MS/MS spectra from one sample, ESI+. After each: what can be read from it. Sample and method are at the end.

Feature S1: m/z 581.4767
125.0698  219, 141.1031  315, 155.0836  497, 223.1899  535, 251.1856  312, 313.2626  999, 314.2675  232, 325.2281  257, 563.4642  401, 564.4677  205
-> Precursor loses H2O to 563.4642. It comes off at 7.0 min.

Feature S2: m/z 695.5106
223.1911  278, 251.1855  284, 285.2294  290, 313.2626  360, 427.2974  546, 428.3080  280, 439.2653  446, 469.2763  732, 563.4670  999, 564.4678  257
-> Precursor loses C5H8O4 to 563.4670. It comes off at 6.9 min.

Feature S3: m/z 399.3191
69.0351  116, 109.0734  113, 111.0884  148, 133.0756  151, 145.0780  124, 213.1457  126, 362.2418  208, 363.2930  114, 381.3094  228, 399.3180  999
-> Fragments with one fitting formula: 133.0756 C8H9N2+. It comes off at 5.3 min.

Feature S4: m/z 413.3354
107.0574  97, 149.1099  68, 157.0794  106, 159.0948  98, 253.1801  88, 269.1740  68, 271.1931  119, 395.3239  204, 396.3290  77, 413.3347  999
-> Precursor loses H2O to 395.3239. It comes off at 5.6 min.

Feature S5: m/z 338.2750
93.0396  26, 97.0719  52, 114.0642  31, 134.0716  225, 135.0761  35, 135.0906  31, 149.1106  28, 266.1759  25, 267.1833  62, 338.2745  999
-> Fragments with one fitting formula: 134.0716 C7H8N3+. It comes off at 5.9 min.

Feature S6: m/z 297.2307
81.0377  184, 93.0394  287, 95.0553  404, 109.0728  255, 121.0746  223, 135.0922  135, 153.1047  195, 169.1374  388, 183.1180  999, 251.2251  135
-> Precursor loses CH2O2 to 251.2251. Fragments with one fitting formula: 135.0922 C8H11N2+. It comes off at 3.3 min.

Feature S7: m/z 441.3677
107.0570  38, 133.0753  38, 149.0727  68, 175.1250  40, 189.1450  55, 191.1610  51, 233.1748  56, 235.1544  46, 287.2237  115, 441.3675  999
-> Unknown. It comes off at 5.5 min.

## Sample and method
Source: Moorena bouillonii
Instrument: impact HD
Extract: dichloromethane-methanol (2:1)
Material: cyanobacterial biomass
Setting: Palmyra Atoll
Latitude and longitude as deposited: 5.89 N, 162.06 W
Shrimp association: shrimp
Dataset: Moorena bouillonii extracts
